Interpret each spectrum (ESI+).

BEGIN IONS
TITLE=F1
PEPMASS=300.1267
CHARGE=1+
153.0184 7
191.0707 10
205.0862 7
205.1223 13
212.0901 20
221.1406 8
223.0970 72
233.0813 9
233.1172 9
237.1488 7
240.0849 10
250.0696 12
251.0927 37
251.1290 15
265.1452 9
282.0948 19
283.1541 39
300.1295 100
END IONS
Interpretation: Probably not a sample metabolite as such: calcium adduct ion, CaC16H22NO2+. Estimated probability 0.54. RT = 7.5 min

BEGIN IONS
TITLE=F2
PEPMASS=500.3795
109.0650 9 C7H9O+
115.0754 15 C6H11O2+
117.0911 100 C6H13O2+
175.1330 42 C9H19O3+
233.1749 16 C12H25O4+
313.1433 10
355.1538 12
373.1272 9
373.1653 12
387.1837 12
391.1801 10
401.1602 9
405.1458 12
405.2003 12
433.1920 14
451.1449 10
451.1996 11
465.2219 11
END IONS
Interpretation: [M+NH4]+ of C24H50O9; best candidate, uncertain: PPG (8), CC(O)COC(C)COC(C)COC(C)COC(C)COC(C)COC(C)COC(C)CO. Class: Organooxygen compounds. Estimated probability 0.54. RT = 7.6 min.
Structure candidates for C24H50O9 [M+NH4]+, most likely first: PPG (8), CC(O)COC(C)COC(C)COC(C)COC(C)COC(C)COC(C)COC(C)CO 54%; other 46%

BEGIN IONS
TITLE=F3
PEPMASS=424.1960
269.1176 59
283.1328 51 C18H19O3+
301.1440 56 C18H21O4+
315.1228 50 C18H19O5+
329.1382 93 C19H21O5+ (C2H9NO3 lost)
329.1753 69 C20H25O4+ (CH5NO4 lost)
343.1906 51
347.1490 57 C19H23O6+ (C2H7NO2 lost)
357.1328 72 C20H21O6+ (CH9NO2 lost)
357.1706 54
361.1642 59 C20H25O6+ (CH5NO2 lost)
371.1858 53
375.1436 100 C20H23O7+ (CH7NO lost)
375.1817 55
389.1582 100
389.1975 91
407.1693 96
407.2086 62
END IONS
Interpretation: Ion C21H30NO8+, likely [M+NH4]+ of C21H26O8; structure open. Estimated probability 0.96. RT = 7.6 min

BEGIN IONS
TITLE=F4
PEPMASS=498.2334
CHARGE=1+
109.0648 40 C7H9O+
119.0856 40 C9H11+
283.1328 43
297.1485 47
311.1277 47
325.1432 54
329.1384 42
343.1542 53
353.1378 47 C21H21O5+
371.1485 65 C21H23O6+
385.1628 62
389.1588 44
403.1761 77 C22H27O7+ (C2H9NO3 lost)
431.1658 83
435.2028 40 C23H31O8+ (CH5NO2 lost)
449.1820 95 C23H29O9+ (CH7NO lost)
463.1939 100
481.2085 45 C24H33O10+ (NH3 lost)
END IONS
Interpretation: Ion formula probably C24H36NO10+. Estimated probability 0.89. RT = 7.6 min

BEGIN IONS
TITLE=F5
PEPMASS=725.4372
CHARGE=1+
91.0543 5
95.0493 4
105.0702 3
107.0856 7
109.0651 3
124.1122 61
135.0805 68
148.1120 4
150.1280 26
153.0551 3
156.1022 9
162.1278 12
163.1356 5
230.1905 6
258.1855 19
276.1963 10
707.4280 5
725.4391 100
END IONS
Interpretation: Ranked ion formulas (unconfirmed): C41H61N2O9+ (100% of fragment height). The first would be C41H60N2O9 as [M+H]+. Assuming C41H61N2O9+: fragment formulas: 707.4280 C41H59N2O8+, 276.1963 C17H26NO2+, 258.1855 C17H24NO+, 230.1905 C16H24N+, 162.1278 C11H16N+, 156.1022 C8H14NO2+, 153.0551 C8H9O3+, 150.1280 C10H16N+, 148.1120 C10H14N+, 135.0805 C9H11O+, 124.1122 C8H14N+, 109.0651 C7H9O+, 107.0856 C8H11+, 105.0702 C8H9+, 95.0493 C6H7O+, 91.0543 C7H7+. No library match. RT = 7.6 min

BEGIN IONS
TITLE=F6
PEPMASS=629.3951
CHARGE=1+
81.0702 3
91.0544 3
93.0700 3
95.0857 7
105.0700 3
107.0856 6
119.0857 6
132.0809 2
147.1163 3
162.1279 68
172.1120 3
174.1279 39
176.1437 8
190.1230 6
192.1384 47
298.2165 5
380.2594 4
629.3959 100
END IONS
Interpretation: Small ions: 174.1279 C12H16N+, 162.1279 C11H16N+, 119.0857 C9H11+, 107.0856 C8H11+, 105.0700 C8H9+, 95.0857 C7H11+, 93.0700 C7H9+. Ranked ion formulas (unconfirmed): C39H53N2O5+ (97% of fragment height). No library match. RT = 7.7 min

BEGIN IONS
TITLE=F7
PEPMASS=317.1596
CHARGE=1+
97.0649 22 C6H9O+
99.0442 11 C5H7O2+
123.0441 11 C7H7O2+
137.0598 8 C8H9O2+
139.0756 8 C8H11O2+
141.0547 88 C7H9O3+
155.1066 11 C9H15O2+
156.1102 10
159.0655 31 C7H11O4+
187.0603 71 C8H11O5+
195.1378 8 C12H19O2+
197.1169 17 C11H17O3+
225.1118 9 C12H17O4+ (C3H8O3 lost)
239.1263 18
243.1225 100 C12H19O5+ (C3H6O2 lost)
257.1378 40 C13H21O5+ (C2H4O2 lost)
285.1342 19 C14H21O6+ (CH4O lost)
299.1637 8
END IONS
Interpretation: Ion C15H25O7+, likely [M+H]+ of C15H24O7; structure open. Estimated probability 0.89. RT = 7.7 min

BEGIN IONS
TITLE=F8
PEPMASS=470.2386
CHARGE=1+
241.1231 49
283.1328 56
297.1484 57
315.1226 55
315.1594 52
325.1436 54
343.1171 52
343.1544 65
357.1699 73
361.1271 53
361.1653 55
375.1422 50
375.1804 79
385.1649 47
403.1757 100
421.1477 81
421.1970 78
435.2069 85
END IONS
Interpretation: The ion is C23H36NO9+. RT = 7.7 min

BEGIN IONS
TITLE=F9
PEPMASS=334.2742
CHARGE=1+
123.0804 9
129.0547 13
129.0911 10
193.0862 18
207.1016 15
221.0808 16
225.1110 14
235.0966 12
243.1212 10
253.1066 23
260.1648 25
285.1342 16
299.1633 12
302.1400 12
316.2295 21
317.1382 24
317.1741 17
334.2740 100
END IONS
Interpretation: Small ions: 129.0911 C7H13O2+, 129.0547 C6H9O3+, 123.0804 C8H11O+. Formula: undetermined. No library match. RT = 7.7 min

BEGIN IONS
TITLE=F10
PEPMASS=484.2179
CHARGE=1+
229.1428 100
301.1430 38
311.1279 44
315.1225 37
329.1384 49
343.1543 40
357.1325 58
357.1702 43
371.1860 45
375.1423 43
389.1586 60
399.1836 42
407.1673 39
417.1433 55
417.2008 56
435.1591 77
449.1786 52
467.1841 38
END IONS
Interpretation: The ion is C23H34NO10+. A better scan would help confirm this. RT = 7.7 min

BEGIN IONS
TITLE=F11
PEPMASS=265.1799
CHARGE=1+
97.0649 34 C6H9O+
131.0856 27 C10H11+
135.0805 97 C9H11O+
145.1013 32 C11H13+
149.0962 27 C10H13O+
159.1169 18 C12H15+
177.0911 28 C11H13O2+ (C5H12O lost)
187.1482 22 C14H19+ (C2H6O3 lost)
189.1274 36 C13H17O+ (C3H8O2 lost)
191.1070 17 C12H15O2+ (C4H10O lost)
191.1430 81 C13H19O+ (C3H6O2 lost)
205.1225 32 C13H17O2+ (C3H8O lost)
205.1586 19 C14H21O+ (C2H4O2 lost)
209.1171 18 C12H17O3+ (C4H8 lost)
233.1176 23
233.1536 95 C15H21O2+ (CH4O lost)
248.1363 19
265.1798 100 C16H25O3+ precursor
END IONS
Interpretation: Ion C16H25O3+, likely [M+H]+ of C16H24O3; structure open. Estimated probability 0.74. RT = 7.8 min

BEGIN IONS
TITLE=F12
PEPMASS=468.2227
253.1232 46 C17H17O2+
281.1172 49
295.1329 47
313.1435 64
327.1591 53 C20H23O4+
331.1542 43 C19H23O5+
341.1387 69 C20H21O5+
355.1535 65 C21H23O5+
359.1487 49 C20H23O6+
373.1645 86 C21H25O6+ (C2H9NO3 lost)
391.1763 58 C21H27O7+ (C2H7NO2 lost)
401.1549 80
401.1981 43
405.1900 46
419.1690 100
433.1783 100
433.2286 47
451.1938 73
END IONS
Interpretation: Ion C23H34NO9+, likely [M+NH4]+ of C23H30O9; structure open. Estimated probability 0.90. RT = 7.8 min

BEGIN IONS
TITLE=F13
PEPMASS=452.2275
138.1278 100
288.2323 6 C19H30NO+
290.2480 24 C19H32NO+
297.1491 3
324.2087 5
325.1436 4
339.1596 4
343.1544 3
357.1699 5 C21H25O5+ (C2H9NO3 lost)
375.1827 3
385.1648 6 C22H25O6+ (CH9NO2 lost)
389.1982 3
403.1782 6
416.1443 5
417.1892 8
435.2051 5
END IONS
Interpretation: Ion formula probably C23H34NO8+. Estimated probability 0.84. RT = 7.9 min

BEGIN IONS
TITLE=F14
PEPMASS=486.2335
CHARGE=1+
109.0650 44 C7H9O+
135.0804 55 C9H11O+
209.1164 90
219.1378 66 C14H19O2+
299.1280 65
313.1434 48
327.1227 47
331.1542 59
341.1385 63 C20H21O5+
359.1491 80 C20H23O6+
373.1668 48
377.1630 46
387.1436 48 C21H23O7+ (C2H13NO3 lost)
391.1764 68 C21H27O7+ (C2H9NO3 lost)
405.1516 49
419.1671 100
437.1836 80
451.1982 58
END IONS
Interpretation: Ion C23H36NO10+, likely [M+NH4]+ of C23H32O10; structure open. Estimated probability 0.97. RT = 7.9 min

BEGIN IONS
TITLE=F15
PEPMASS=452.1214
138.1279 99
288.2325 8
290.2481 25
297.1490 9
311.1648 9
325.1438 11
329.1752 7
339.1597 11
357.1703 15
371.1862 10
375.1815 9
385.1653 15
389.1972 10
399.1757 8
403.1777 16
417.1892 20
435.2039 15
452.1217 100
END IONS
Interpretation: Small ions: 138.1279 C9H16N+. Formula: undetermined. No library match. RT = 7.9 min

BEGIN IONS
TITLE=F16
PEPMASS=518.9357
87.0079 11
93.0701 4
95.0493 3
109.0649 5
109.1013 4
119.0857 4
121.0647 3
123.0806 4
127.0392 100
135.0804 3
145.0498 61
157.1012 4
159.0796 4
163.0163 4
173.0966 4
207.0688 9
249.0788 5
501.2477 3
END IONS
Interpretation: Small ions: 145.0498 C6H9O4+, 127.0392 C6H7O3+, 87.0079 C3H3O3+. Formula: undetermined. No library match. RT = 8.0 min

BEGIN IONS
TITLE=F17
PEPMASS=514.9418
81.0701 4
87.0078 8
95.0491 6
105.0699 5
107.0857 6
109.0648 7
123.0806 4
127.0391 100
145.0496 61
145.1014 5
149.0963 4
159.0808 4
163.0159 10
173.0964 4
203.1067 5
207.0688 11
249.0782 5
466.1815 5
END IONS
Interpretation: Small ions: 145.1014 C11H13+, 145.0496 C6H9O4+, 127.0391 C6H7O3+, 109.0648 C7H9O+, 107.0857 C8H11+, 105.0699 C8H9+, 95.0491 C6H7O+, 87.0078 C3H3O3+. Formula: undetermined. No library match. RT = 8.0 min

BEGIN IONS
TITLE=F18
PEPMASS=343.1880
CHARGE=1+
83.0857 41 C6H11+
89.0598 11 C4H9O2+
98.9842 83 H4O4P+
101.0962 38 C6H13O+
124.9999 31 C2H6O4P+
137.0598 7 C8H9O2+
143.0105 80 C2H8O5P+
187.0368 8 C4H12O6P+
199.0732 29 C6H16O5P+
205.1221 7 C13H17O2+
233.1170 11
234.1207 13
243.0994 100 C8H20O6P+
251.1266 8
276.1313 8
294.1416 9
326.1687 7
343.1891 23 C14H32O7P+ precursor
END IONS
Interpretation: [M+H]+ of C14H31O7P; best candidate, uncertain: bis(2-butoxyethyl) 2-hydroxyethyl phosphate, CCCCOCCOP(=O)(OCCO)OCCOCCCC. Class: Organic phosphoric acids and derivatives. Estimated probability 0.61. RT = 8.1 min.
Structure candidates for C14H31O7P [M+H]+, most likely first: bis(2-butoxyethyl) 2-hydroxyethyl phosphate, CCCCOCCOP(=O)(OCCO)OCCOCCCC 61%; CCCCOCCOCCOP(=O)(O)OCCOCCCC (in silico) 5%; other 34%

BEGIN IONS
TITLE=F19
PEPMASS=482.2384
113.0596 41 C6H9O2+
119.0856 41 C9H11+
267.1378 44
299.1277 37
309.1483 45
313.1431 43
327.1593 47
341.1749 37 C21H25O4+
355.1537 60 C21H23O5+
369.1696 59 C22H25O5+
373.1644 48 C21H25O6+
387.1809 72 C22H27O6+ (C2H9NO3 lost)
397.1608 46
405.1943 46
415.1754 87 C23H27O7+ (CH9NO2 lost)
433.1897 97
447.1967 100
465.2165 56
END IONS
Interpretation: Ion C24H36NO9+, likely [M+NH4]+ of C24H32O9; structure open. Estimated probability 0.94. RT = 8.1 min

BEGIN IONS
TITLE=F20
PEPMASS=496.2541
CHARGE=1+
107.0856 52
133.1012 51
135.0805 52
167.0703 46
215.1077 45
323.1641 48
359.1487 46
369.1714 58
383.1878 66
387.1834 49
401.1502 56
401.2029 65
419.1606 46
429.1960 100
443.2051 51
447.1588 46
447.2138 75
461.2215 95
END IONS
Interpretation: Ion C25H38NO9+, likely [M+NH4]+ of C25H34O9; structure open. RT = 8.1 min

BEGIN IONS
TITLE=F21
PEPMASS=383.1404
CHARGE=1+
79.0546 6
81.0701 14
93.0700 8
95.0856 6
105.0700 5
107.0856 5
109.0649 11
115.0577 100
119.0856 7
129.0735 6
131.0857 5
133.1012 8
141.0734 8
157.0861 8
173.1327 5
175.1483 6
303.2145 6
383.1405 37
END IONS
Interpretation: Small ions: 173.1327 C13H17+, 157.0861 C8H13O3+, 133.1012 C10H13+, 131.0857 C10H11+, 119.0856 C9H11+, 109.0649 C7H9O+, 107.0856 C8H11+, 105.0700 C8H9+, 95.0856 C7H11+, 93.0700 C7H9+, 81.0701 C6H9+, 79.0546 C6H7+. Formula: undetermined. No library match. RT = 8.1 min

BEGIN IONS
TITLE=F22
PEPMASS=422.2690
135.0805 33 C9H11O+
179.1068 100 C11H15O2+
223.1330 16 C13H19O3+
267.1595 7
354.2430 3
422.2695 55 C27H36NO3+ precursor
END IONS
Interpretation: Ion formula probably C27H36NO3+. Estimated probability 0.55. RT = 8.1 min

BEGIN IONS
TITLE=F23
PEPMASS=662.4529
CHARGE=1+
98.0965 5 C6H12N+
119.0856 2 C9H11+
124.0758 2 C7H10NO+
124.1122 2 C8H14N+
147.1169 4 C11H15+
148.0758 8 C9H10NO+
152.1434 2 C10H18N+
222.1856 2 C14H24NO+
244.2062 5 C17H26N+
262.2167 3 C17H28NO+
393.2899 3 C26H37N2O+
409.2852 4 C26H37N2O2+
411.3010 24 C26H39N2O2+
427.2958 5 C26H39N2O3+
429.3114 18 C26H41N2O3+
626.4334 4 C40H56N3O3+ (2 H2O lost)
644.4426 17 C40H58N3O4+ (H2O lost)
662.4531 100 C40H60N3O5+ precursor
END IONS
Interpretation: Ion formula probably C40H60N3O5+. Estimated probability 0.81. RT = 8.2 min

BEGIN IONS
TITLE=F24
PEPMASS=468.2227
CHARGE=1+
135.0806 80 C9H11O+
253.1235 46 C17H17O2+
313.1435 53
327.1595 47 C20H23O4+
341.1388 67 C20H21O5+
359.1489 66 C20H23O6+
373.1645 84 C21H25O6+ (C2H9NO3 lost)
373.2025 52
383.1884 49
391.1767 58 C21H27O7+ (C2H7NO2 lost)
401.1588 90 C22H25O7+ (CH9NO2 lost)
401.1977 59
405.1894 50
415.2171 51
419.1678 100
433.1742 76
433.2251 66
451.1933 55
END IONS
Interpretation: Ion C23H34NO9+, likely [M+NH4]+ of C23H30O9; structure open. Estimated probability 0.95. RT = 8.2 min

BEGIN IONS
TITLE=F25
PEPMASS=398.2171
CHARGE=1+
229.1226 35
243.1384 46
257.1546 39 C17H21O2+
271.1338 61 C17H19O3+
285.1495 50 C18H21O3+
289.1082 35
289.1444 42 C17H21O4+
303.1240 34 C17H19O5+ (C3H13NO2 lost)
303.1601 84 C18H23O4+ (C2H9NO3 lost)
317.1761 35 C19H25O4+ (CH7NO3 lost)
321.1708 47 C18H25O5+ (C2H7NO2 lost)
331.1550 90 C19H23O5+ (CH9NO2 lost)
335.1863 54 C19H27O5+ (CH5NO2 lost)
345.1704 40 C20H25O5+ (2 H2O + NH3 lost)
349.1280 46
349.1661 100
363.1812 85 C20H27O6+ (H2O + NH3 lost)
381.1923 63 C20H29O7+ (NH3 lost)
END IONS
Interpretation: Ion C20H32NO7+, likely [M+NH4]+ of C20H28O7; structure open. Estimated probability 0.99. RT = 8.2 min

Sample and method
Source given for the study: Ocean Environmental Samples
Instrument: Q Exactive
Study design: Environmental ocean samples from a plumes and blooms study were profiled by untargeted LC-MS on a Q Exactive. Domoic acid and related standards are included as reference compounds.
Sample: method: Q Exactive LC-MS
Dataset: 220420 PlumesBlooms EnvMetabOrbi
